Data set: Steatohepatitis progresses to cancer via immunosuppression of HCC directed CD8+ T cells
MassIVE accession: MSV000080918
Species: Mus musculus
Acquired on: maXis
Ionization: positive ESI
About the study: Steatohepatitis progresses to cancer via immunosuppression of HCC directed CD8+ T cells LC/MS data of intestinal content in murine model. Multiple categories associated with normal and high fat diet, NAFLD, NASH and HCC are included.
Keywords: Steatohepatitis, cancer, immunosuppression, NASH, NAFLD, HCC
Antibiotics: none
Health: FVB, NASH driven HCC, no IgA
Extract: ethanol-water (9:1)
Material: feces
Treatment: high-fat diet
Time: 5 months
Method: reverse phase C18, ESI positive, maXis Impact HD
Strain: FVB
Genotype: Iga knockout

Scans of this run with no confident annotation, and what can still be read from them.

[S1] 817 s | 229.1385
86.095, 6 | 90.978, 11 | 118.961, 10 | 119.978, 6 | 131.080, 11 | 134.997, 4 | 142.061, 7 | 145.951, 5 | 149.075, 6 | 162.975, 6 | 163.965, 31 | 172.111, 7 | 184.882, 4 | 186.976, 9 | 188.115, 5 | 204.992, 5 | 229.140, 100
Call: Unassigned.

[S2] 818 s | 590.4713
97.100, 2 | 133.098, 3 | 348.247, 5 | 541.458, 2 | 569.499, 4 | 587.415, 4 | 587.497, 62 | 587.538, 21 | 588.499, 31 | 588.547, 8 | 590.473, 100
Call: Tentative composition C34H65NNaO5+. This ion alone may not settle the call. Some main peaks are unassigned, so the spectrum may be mixed.

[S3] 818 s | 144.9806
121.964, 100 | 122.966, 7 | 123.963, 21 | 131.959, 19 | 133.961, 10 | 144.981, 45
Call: Reads as inorganic or metal-containing ion. This scan alone may not settle the call. Confidence 0.78.

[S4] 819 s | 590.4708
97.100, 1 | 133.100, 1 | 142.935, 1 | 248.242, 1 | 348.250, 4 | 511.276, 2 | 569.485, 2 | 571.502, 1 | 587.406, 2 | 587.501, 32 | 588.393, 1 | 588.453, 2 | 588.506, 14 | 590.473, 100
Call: Tentative composition C34H65NNaO5+. This scan alone may not settle the call.

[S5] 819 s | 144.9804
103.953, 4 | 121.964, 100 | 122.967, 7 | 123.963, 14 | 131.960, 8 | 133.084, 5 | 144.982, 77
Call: Reads as inorganic or metal-containing ion. This scan alone may not settle the call. Confidence 0.78.

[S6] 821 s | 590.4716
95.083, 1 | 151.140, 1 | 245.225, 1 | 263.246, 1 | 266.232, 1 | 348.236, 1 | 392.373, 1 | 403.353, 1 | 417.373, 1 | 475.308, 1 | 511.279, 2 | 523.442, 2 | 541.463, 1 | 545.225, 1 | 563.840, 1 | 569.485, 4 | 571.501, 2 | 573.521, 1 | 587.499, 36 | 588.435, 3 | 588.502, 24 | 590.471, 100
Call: Tentative composition C34H65NNaO5+. This scan alone may not settle the call.

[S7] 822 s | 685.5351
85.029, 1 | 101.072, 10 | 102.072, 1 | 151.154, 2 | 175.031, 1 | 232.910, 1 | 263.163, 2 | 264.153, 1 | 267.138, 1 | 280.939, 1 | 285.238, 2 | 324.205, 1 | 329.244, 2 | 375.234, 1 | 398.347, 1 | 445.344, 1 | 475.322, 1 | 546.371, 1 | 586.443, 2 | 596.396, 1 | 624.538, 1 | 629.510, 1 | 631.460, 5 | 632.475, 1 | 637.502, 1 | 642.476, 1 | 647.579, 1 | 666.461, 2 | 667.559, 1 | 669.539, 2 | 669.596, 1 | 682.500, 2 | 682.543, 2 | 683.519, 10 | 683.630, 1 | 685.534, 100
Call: Low-mass fragments fit 101.072 C4H9N2O+, 85.029 C4H5O2+.

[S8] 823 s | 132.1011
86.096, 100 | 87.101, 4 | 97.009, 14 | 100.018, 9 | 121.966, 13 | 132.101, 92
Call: Likely formula C6H13NO2 ([M+H]+, ion C6H14NO2+). Confidence 0.80.
Peak assignments: 86.096 C5H12N+ loss of CH2O2 | 132.101 precursor
Possible structures for C6H13NO2 [M+H]+ (probability): Isoleucine, CCC(C)C(N)C(=O)O (0.16) | Leucine, CC(C)CC(N)C(=O)O (0.05) | other (0.79)
